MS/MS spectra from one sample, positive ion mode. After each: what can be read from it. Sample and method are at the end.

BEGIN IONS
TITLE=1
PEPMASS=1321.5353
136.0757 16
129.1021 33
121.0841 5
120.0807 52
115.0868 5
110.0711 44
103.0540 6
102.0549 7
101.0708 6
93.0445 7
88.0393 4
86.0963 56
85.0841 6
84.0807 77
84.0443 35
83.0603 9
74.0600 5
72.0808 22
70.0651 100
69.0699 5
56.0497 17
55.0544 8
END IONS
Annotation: By mass alone: 136.0757 C8H10NO+, 129.1021 C6H13N2O+, 120.0807 C8H10N+, 115.0868 C5H11N2O+, 110.0711 C5H8N3+, 103.0540 C8H7+, 102.0549 C4H8NO2+, 101.0708 C4H9N2O+, 93.0445 C5H5N2+, 86.0963 C5H12N+, 84.0807 C5H10N+, 84.0443 C4H6NO+, 83.0603 C4H7N2+, 74.0600 C3H8NO+, 72.0808 C4H10N+, 70.0651 C4H8N+, 69.0699 C5H9+, 56.0497 C3H6N+, 55.0544 C4H7+. Eluted at 291 s.

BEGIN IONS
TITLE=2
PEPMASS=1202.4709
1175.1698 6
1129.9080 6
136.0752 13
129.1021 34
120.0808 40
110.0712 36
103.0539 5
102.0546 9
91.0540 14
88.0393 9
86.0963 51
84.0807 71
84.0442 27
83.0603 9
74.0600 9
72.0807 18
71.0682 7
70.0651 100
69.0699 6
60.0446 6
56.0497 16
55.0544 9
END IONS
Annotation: By mass alone: 129.1021 C6H13N2O+, 120.0808 C8H10N+, 110.0712 C5H8N3+, 103.0539 C8H7+, 102.0546 C4H8NO2+, 91.0540 C7H7+, 88.0393 C3H6NO2+, 86.0963 C5H12N+, 84.0807 C5H10N+, 84.0442 C4H6NO+, 83.0603 C4H7N2+, 74.0600 C3H8NO+, 72.0807 C4H10N+, 70.0651 C4H8N+, 69.0699 C5H9+, 60.0446 C2H6NO+, 56.0497 C3H6N+, 55.0544 C4H7+. Eluted at 293 s.

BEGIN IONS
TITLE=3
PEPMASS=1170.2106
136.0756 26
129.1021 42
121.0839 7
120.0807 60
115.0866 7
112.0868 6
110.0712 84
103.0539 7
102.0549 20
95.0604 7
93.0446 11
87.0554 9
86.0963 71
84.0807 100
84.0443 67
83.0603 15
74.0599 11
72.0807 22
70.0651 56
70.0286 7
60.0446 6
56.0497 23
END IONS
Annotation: By mass alone: 136.0756 C8H10NO+, 129.1021 C6H13N2O+, 120.0807 C8H10N+, 115.0866 C5H11N2O+, 112.0868 C5H10N3+, 110.0712 C5H8N3+, 103.0539 C8H7+, 102.0549 C4H8NO2+, 95.0604 C5H7N2+, 93.0446 C5H5N2+, 87.0554 C3H7N2O+, 86.0963 C5H12N+, 84.0807 C5H10N+, 84.0443 C4H6NO+, 83.0603 C4H7N2+, 74.0599 C3H8NO+, 72.0807 C4H10N+, 70.0651 C4H8N+, 70.0286 C3H4NO+, 60.0446 C2H6NO+, 56.0497 C3H6N+. Eluted at 287 s.

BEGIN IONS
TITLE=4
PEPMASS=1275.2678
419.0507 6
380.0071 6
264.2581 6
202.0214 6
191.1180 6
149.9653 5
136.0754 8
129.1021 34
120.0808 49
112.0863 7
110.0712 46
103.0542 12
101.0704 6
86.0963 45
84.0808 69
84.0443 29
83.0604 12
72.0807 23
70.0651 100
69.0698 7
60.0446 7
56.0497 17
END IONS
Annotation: By mass alone: 136.0754 C8H10NO+, 129.1021 C6H13N2O+, 120.0808 C8H10N+, 112.0863 C5H10N3+, 110.0712 C5H8N3+, 103.0542 C8H7+, 101.0704 C4H9N2O+, 86.0963 C5H12N+, 84.0808 C5H10N+, 84.0443 C4H6NO+, 83.0604 C4H7N2+, 72.0807 C4H10N+, 70.0651 C4H8N+, 69.0698 C5H9+, 60.0446 C2H6NO+, 56.0497 C3H6N+. Eluted at 290 s.

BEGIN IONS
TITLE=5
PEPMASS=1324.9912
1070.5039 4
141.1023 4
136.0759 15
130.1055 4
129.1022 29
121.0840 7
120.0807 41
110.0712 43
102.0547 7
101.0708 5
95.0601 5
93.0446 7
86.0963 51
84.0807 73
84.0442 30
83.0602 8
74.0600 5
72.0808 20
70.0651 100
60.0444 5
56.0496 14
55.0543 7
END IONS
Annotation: By mass alone: 136.0759 C8H10NO+, 129.1022 C6H13N2O+, 120.0807 C8H10N+, 110.0712 C5H8N3+, 102.0547 C4H8NO2+, 101.0708 C4H9N2O+, 93.0446 C5H5N2+, 86.0963 C5H12N+, 84.0807 C5H10N+, 84.0442 C4H6NO+, 83.0602 C4H7N2+, 74.0600 C3H8NO+, 72.0808 C4H10N+, 70.0651 C4H8N+, 56.0496 C3H6N+, 55.0543 C4H7+. Eluted at 295 s.

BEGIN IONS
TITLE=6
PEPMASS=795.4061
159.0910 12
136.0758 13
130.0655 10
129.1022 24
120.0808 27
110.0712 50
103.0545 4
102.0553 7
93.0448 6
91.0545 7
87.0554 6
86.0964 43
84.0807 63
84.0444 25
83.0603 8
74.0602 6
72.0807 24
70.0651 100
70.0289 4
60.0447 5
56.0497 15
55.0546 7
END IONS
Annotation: By mass alone: 159.0910 C10H11N2+, 136.0758 C8H10NO+, 130.0655 C9H8N+, 129.1022 C6H13N2O+, 120.0808 C8H10N+, 110.0712 C5H8N3+, 102.0553 C4H8NO2+, 93.0448 C5H5N2+, 91.0545 C7H7+, 87.0554 C3H7N2O+, 86.0964 C5H12N+, 84.0807 C5H10N+, 84.0444 C4H6NO+, 83.0603 C4H7N2+, 74.0602 C3H8NO+, 72.0807 C4H10N+, 70.0651 C4H8N+, 60.0447 C2H6NO+, 56.0497 C3H6N+, 55.0546 C4H7+. Eluted at 290 s.

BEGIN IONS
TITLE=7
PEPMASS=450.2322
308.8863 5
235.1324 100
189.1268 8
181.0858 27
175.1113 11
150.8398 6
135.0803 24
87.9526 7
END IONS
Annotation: Best ion formula, uncertain: C20H36NO10+. Eluted at 276 s.
Chance of each structure for C20H32O10 [M+NH4]+: COC1=C(OC)C(O)C(CC=C(C)COC2OC(CO)C(O)C(O)C2O)C(C)C1=O 0.16; none of these 0.84
Fragment ions: 135.0803 = C9H11O+; 175.1113 = C12H15O+; 181.0858 = C10H13O3+; 189.1268 = C13H17O+; 235.1324 = C14H19O3+

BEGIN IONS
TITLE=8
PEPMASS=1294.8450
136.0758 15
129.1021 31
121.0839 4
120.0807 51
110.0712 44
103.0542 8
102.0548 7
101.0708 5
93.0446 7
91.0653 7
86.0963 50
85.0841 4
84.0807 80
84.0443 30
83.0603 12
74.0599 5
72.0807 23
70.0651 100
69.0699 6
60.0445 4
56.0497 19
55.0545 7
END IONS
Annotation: By mass alone: 136.0758 C8H10NO+, 129.1021 C6H13N2O+, 120.0807 C8H10N+, 110.0712 C5H8N3+, 103.0542 C8H7+, 102.0548 C4H8NO2+, 101.0708 C4H9N2O+, 93.0446 C5H5N2+, 86.0963 C5H12N+, 84.0807 C5H10N+, 84.0443 C4H6NO+, 83.0603 C4H7N2+, 72.0807 C4H10N+, 70.0651 C4H8N+, 69.0699 C5H9+, 56.0497 C3H6N+, 55.0545 C4H7+. Eluted at 290 s.

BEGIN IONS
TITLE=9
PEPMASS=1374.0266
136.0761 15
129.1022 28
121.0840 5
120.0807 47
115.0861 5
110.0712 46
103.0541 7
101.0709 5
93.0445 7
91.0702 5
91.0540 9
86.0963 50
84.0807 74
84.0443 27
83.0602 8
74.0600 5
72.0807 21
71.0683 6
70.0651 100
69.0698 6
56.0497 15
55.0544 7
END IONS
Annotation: By mass alone: 136.0761 C8H10NO+, 129.1022 C6H13N2O+, 120.0807 C8H10N+, 115.0861 C5H11N2O+, 110.0712 C5H8N3+, 103.0541 C8H7+, 101.0709 C4H9N2O+, 93.0445 C5H5N2+, 91.0540 C7H7+, 86.0963 C5H12N+, 84.0807 C5H10N+, 84.0443 C4H6NO+, 83.0602 C4H7N2+, 74.0600 C3H8NO+, 72.0807 C4H10N+, 70.0651 C4H8N+, 69.0698 C5H9+, 56.0497 C3H6N+, 55.0544 C4H7+. Eluted at 295 s.

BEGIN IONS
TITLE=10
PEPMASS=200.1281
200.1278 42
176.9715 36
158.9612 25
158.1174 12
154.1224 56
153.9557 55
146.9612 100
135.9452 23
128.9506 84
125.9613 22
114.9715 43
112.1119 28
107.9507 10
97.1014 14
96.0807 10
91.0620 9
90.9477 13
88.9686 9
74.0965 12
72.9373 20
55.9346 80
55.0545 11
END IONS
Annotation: Ion formula C10H18NO3+; adduct and structure open. This scan alone may not settle the call. Some main peaks are unassigned, so the spectrum may be mixed. Eluted at 289 s.

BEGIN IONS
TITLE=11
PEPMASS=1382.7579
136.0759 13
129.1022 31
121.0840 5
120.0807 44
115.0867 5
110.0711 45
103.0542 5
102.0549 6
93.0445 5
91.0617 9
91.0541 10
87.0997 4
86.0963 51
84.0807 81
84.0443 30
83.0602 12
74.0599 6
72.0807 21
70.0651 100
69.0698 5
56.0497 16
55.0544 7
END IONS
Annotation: By mass alone: 136.0759 C8H10NO+, 129.1022 C6H13N2O+, 120.0807 C8H10N+, 110.0711 C5H8N3+, 103.0542 C8H7+, 102.0549 C4H8NO2+, 93.0445 C5H5N2+, 91.0541 C7H7+, 86.0963 C5H12N+, 84.0807 C5H10N+, 84.0443 C4H6NO+, 83.0602 C4H7N2+, 74.0599 C3H8NO+, 72.0807 C4H10N+, 70.0651 C4H8N+, 56.0497 C3H6N+, 55.0544 C4H7+. Eluted at 294 s.

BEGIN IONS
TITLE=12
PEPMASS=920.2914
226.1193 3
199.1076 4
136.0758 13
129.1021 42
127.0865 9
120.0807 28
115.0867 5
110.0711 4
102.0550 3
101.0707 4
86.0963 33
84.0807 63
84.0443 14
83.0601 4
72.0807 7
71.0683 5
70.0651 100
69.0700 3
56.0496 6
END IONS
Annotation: By mass alone: 136.0758 C8H10NO+, 129.1021 C6H13N2O+, 127.0865 C6H11N2O+, 120.0807 C8H10N+, 86.0963 C5H12N+, 84.0807 C5H10N+, 84.0443 C4H6NO+, 72.0807 C4H10N+, 70.0651 C4H8N+, 56.0496 C3H6N+. Eluted at 267 s.

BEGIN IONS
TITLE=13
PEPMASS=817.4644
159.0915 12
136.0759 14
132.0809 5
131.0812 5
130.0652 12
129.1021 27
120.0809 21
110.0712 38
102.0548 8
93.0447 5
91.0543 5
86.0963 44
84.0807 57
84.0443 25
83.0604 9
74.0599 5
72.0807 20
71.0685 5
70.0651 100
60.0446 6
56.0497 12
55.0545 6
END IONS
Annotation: By mass alone: 159.0915 C10H11N2+, 136.0759 C8H10NO+, 130.0652 C9H8N+, 129.1021 C6H13N2O+, 120.0809 C8H10N+, 110.0712 C5H8N3+, 102.0548 C4H8NO2+, 93.0447 C5H5N2+, 86.0963 C5H12N+, 84.0807 C5H10N+, 84.0443 C4H6NO+, 83.0604 C4H7N2+, 72.0807 C4H10N+, 70.0651 C4H8N+, 60.0446 C2H6NO+, 56.0497 C3H6N+, 55.0545 C4H7+. Eluted at 290 s.

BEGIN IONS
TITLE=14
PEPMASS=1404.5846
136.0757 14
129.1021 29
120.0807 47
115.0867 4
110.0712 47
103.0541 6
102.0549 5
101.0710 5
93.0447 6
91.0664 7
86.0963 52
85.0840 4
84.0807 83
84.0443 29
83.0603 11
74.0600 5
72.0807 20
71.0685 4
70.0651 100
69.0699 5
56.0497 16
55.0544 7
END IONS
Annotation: By mass alone: 136.0757 C8H10NO+, 129.1021 C6H13N2O+, 120.0807 C8H10N+, 110.0712 C5H8N3+, 103.0541 C8H7+, 102.0549 C4H8NO2+, 93.0447 C5H5N2+, 86.0963 C5H12N+, 84.0807 C5H10N+, 84.0443 C4H6NO+, 83.0603 C4H7N2+, 72.0807 C4H10N+, 70.0651 C4H8N+, 69.0699 C5H9+, 56.0497 C3H6N+, 55.0544 C4H7+. Eluted at 294 s.

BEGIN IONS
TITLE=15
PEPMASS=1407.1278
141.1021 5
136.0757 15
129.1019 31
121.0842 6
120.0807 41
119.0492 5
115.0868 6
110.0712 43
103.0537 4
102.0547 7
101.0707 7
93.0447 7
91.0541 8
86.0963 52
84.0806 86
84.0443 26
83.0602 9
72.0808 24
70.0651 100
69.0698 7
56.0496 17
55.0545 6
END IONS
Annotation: By mass alone: 141.1021 C7H13N2O+, 136.0757 C8H10NO+, 129.1019 C6H13N2O+, 120.0807 C8H10N+, 115.0868 C5H11N2O+, 110.0712 C5H8N3+, 102.0547 C4H8NO2+, 101.0707 C4H9N2O+, 93.0447 C5H5N2+, 91.0541 C7H7+, 86.0963 C5H12N+, 84.0806 C5H10N+, 84.0443 C4H6NO+, 83.0602 C4H7N2+, 72.0808 C4H10N+, 70.0651 C4H8N+, 69.0698 C5H9+, 56.0496 C3H6N+, 55.0545 C4H7+. Eluted at 295 s.

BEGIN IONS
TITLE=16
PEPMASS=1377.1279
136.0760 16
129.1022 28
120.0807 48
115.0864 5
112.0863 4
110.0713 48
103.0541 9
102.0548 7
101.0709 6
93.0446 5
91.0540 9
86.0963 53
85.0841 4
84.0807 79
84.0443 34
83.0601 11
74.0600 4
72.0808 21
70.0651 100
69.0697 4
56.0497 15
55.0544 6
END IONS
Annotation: By mass alone: 136.0760 C8H10NO+, 129.1022 C6H13N2O+, 120.0807 C8H10N+, 110.0713 C5H8N3+, 103.0541 C8H7+, 102.0548 C4H8NO2+, 101.0709 C4H9N2O+, 93.0446 C5H5N2+, 91.0540 C7H7+, 86.0963 C5H12N+, 84.0807 C5H10N+, 84.0443 C4H6NO+, 83.0601 C4H7N2+, 72.0808 C4H10N+, 70.0651 C4H8N+, 56.0497 C3H6N+, 55.0544 C4H7+. Eluted at 293 s.

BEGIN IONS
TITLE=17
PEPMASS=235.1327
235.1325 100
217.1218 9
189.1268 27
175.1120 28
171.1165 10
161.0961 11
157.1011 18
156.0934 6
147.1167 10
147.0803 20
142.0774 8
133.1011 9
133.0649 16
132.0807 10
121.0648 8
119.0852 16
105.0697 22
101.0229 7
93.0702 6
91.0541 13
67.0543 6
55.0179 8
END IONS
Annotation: Precursor loses H2O to 217.1218, CH2O2 to 189.1268, C2H4O2 to 175.1120, CH2O2 + H2O to 171.1165. By mass alone: 171.1165 C13H15+, 157.1011 C12H13+, 147.1167 C11H15+, 133.1011 C10H13+, 121.0648 C8H9O+, 119.0852 C9H11+, 105.0697 C8H9+, 101.0229 C4H5O3+, 93.0702 C7H9+, 91.0541 C7H7+, 67.0543 C5H7+, 55.0179 C3H3O+. Eluted at 270 s.

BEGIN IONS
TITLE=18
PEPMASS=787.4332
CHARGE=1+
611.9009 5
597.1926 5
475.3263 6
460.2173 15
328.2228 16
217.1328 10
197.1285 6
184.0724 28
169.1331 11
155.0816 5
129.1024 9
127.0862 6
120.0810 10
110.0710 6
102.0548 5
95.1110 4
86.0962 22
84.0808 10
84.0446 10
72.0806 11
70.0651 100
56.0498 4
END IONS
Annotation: C38H59N8O10+; most likely C38H58N8O10 as [M+H]+. No structure assigned. Likely class: Polypeptides. Eluted at 281 s.
Fragment ions: 70.0651 = C4H8N+; 72.0806 = C4H10N+; 84.0446 = C4H6NO+; 84.0808 = C5H10N+; 86.0962 = C5H12N+; 102.0548 = C4H8NO2+; 110.0710 = C5H8N3+; 120.0810 = C8H10N+; 127.0862 = C6H11N2O+; 129.1024 = C6H13N2O+; 155.0816 = C7H11N2O2+; 169.1331 = C9H17N2O+; 197.1285 = C10H17N2O2+; 217.1328 = C13H17N2O+

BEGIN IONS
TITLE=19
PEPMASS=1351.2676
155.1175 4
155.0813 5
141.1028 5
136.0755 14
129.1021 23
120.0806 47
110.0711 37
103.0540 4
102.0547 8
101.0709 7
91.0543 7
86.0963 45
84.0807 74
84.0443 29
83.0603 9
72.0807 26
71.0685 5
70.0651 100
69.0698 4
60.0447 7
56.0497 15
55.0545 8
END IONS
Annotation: By mass alone: 136.0755 C8H10NO+, 129.1021 C6H13N2O+, 120.0806 C8H10N+, 110.0711 C5H8N3+, 102.0547 C4H8NO2+, 101.0709 C4H9N2O+, 91.0543 C7H7+, 86.0963 C5H12N+, 84.0807 C5H10N+, 84.0443 C4H6NO+, 83.0603 C4H7N2+, 72.0807 C4H10N+, 70.0651 C4H8N+, 60.0447 C2H6NO+, 56.0497 C3H6N+, 55.0545 C4H7+. Eluted at 290 s.

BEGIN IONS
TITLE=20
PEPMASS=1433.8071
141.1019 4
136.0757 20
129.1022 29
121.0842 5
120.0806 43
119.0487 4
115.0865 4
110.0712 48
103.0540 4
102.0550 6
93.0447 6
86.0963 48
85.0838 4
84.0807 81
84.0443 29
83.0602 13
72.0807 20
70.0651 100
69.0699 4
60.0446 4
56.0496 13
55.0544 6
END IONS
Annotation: By mass alone: 136.0757 C8H10NO+, 129.1022 C6H13N2O+, 120.0806 C8H10N+, 110.0712 C5H8N3+, 102.0550 C4H8NO2+, 93.0447 C5H5N2+, 86.0963 C5H12N+, 84.0807 C5H10N+, 84.0443 C4H6NO+, 83.0602 C4H7N2+, 72.0807 C4H10N+, 70.0651 C4H8N+, 56.0496 C3H6N+, 55.0544 C4H7+. Eluted at 292 s.

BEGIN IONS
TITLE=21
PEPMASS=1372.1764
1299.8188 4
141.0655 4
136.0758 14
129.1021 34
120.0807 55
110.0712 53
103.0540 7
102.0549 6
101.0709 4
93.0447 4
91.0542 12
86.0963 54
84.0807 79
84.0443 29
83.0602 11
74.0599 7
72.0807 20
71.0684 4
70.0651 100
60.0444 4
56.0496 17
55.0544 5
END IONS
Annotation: By mass alone: 136.0758 C8H10NO+, 129.1021 C6H13N2O+, 120.0807 C8H10N+, 110.0712 C5H8N3+, 103.0540 C8H7+, 102.0549 C4H8NO2+, 91.0542 C7H7+, 86.0963 C5H12N+, 84.0807 C5H10N+, 84.0443 C4H6NO+, 83.0602 C4H7N2+, 74.0599 C3H8NO+, 72.0807 C4H10N+, 70.0651 C4H8N+, 56.0496 C3H6N+, 55.0544 C4H7+. Eluted at 292 s.

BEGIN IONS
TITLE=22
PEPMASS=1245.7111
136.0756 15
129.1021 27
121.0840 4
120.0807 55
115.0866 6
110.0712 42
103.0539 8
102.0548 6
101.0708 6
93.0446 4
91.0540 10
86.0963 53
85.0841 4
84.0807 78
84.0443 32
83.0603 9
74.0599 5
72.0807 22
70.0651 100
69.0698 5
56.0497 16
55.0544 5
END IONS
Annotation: By mass alone: 136.0756 C8H10NO+, 129.1021 C6H13N2O+, 120.0807 C8H10N+, 115.0866 C5H11N2O+, 110.0712 C5H8N3+, 103.0539 C8H7+, 102.0548 C4H8NO2+, 101.0708 C4H9N2O+, 91.0540 C7H7+, 86.0963 C5H12N+, 84.0807 C5H10N+, 84.0443 C4H6NO+, 83.0603 C4H7N2+, 72.0807 C4H10N+, 70.0651 C4H8N+, 56.0497 C3H6N+, 55.0544 C4H7+. Eluted at 294 s.

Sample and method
Species: Mus musculus
Acquired on: Q Exactive
Study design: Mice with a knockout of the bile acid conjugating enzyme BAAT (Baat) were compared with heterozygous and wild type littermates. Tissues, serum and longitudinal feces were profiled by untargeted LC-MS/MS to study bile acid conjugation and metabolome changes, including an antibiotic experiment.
Run details: material: kidney; extract: 70% methanol; genotype: wild type
Title: BAAT knockout mouse metabolome
Keywords: Mouse, bile acid, BAAT
